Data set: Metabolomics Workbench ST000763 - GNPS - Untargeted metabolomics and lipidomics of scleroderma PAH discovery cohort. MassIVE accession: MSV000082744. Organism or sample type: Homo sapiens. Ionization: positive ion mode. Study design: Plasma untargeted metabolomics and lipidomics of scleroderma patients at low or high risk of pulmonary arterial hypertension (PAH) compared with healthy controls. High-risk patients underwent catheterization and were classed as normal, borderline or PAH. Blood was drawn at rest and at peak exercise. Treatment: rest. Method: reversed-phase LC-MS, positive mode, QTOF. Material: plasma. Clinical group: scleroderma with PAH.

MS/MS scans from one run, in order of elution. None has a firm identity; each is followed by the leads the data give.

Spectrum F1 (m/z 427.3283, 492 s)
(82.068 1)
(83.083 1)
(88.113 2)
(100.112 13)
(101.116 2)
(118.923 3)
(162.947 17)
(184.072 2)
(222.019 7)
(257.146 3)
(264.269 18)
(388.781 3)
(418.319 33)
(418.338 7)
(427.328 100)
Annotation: Small ions: 100.112 C6H14N+, 88.113 C5H14N+. Formula: undetermined. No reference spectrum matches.

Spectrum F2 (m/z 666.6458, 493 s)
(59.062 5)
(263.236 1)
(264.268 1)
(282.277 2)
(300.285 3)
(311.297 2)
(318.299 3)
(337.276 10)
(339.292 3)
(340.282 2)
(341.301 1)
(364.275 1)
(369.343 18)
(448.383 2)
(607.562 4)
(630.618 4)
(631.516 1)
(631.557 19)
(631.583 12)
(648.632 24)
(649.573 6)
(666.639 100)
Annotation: Likely inorganic or metal-containing ion. This scan alone may not settle the call. (p = 0.71)

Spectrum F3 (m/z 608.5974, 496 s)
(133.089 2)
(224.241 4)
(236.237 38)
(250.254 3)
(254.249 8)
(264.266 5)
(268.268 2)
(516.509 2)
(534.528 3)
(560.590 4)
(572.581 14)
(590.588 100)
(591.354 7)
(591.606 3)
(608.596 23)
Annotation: Losses from the precursor: H2O to 590.588, 2 H2O to 572.581. A weak lead: Cer 39:1;O2, C39H77NO3, [M+H]+. (p = 0.61)

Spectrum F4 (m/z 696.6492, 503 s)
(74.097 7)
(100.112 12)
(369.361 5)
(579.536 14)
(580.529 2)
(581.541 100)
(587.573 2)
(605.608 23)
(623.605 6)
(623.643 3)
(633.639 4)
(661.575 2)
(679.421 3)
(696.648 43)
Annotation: Peaks explained: 579.536 C37H71O4+, 100.112 C6H14N+. Best ion formula, uncertain: C43H86NO5+. (p = 0.77)

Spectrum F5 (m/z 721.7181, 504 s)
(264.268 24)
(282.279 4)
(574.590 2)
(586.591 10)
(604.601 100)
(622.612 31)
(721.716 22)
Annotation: Formula candidates: C46H93N2O3+ (89% of fragment height). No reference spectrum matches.

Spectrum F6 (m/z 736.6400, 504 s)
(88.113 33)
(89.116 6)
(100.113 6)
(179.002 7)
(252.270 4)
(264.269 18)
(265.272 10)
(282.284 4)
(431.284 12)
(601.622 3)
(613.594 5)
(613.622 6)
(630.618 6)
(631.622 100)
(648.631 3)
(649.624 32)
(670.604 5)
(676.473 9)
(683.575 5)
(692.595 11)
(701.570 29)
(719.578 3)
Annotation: Small ions: 100.113 C6H14N+, 88.113 C5H14N+. Formula: undetermined. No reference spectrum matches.

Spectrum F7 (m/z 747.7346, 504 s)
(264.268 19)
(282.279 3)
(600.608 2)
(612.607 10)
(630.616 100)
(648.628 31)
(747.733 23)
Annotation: A weak lead: Cer 48:3;O2, C48H91NO3, [M+NH4]+. (p = 0.64)

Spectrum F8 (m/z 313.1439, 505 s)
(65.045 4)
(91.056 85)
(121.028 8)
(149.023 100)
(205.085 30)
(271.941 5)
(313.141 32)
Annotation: Fragments: 205.085 C12H13O3+, 149.023 C8H5O3+, 121.028 C7H5O2+. [M+H]+ of C19H20O4; probably Benzyl butyl phthalate, CCCCOC(=O)c1ccccc1C(=O)OCc1ccccc1 or a near isomer. Class: Benzene and substituted derivatives. (p = 0.81).
Candidates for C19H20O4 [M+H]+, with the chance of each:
Benzyl butyl phthalate, CCCCOC(=O)c1ccccc1C(=O)OCc1ccccc1: 0.45
other: 0.55

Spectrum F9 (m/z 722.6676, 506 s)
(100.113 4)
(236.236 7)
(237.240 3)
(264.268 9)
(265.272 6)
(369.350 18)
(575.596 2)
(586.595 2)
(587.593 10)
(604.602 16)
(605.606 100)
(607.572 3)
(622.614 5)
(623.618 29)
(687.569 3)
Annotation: Assigned ions: 623.618 C44H79O+, 622.614 C40H80NO3+, 605.606 C44H77+, 604.602 C40H78NO2+, 369.350 C27H45+, 264.268 C18H34N+. Best ion formula, uncertain: C45H88NO5+. (p = 0.57)

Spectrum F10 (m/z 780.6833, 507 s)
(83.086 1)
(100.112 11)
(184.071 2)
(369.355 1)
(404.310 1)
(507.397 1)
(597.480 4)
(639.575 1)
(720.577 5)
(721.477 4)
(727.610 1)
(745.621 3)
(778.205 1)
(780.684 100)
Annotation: Small ions: 100.112 C6H14N+, 83.086 C6H11+. Formula: undetermined. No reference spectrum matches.

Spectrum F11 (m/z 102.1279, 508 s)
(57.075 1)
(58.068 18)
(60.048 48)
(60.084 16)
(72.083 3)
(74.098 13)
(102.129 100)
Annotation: Best ion formula, uncertain: C6H16N+.

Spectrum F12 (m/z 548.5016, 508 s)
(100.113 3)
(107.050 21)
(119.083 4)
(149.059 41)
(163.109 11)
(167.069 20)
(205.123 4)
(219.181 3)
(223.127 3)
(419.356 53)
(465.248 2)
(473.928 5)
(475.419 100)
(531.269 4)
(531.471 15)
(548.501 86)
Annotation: The ion is C35H66NO3+. This scan alone may not settle the call.

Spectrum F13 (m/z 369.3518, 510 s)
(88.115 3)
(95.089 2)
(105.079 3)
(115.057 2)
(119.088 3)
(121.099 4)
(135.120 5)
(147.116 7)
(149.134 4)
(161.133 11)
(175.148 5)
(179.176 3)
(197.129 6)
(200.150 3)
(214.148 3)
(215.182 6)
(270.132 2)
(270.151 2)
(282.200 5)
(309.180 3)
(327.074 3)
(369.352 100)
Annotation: Assigned ions: 161.133 C12H17+, 147.116 C11H15+. The ion is C27H45+.

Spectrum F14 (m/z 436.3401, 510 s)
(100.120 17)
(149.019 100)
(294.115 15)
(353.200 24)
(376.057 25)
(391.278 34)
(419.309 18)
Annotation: The ion is C26H46NO4+. This scan alone may not settle the call.

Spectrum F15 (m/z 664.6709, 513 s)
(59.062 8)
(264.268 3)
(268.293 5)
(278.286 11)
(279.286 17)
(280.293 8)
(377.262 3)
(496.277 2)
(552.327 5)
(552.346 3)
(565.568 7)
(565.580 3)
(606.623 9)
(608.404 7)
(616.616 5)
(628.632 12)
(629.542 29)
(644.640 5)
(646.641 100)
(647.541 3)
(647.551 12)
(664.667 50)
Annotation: Small ions: 59.062 C2H7N2+. Formula candidates: C47H86N+ (29% of fragment height). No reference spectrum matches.
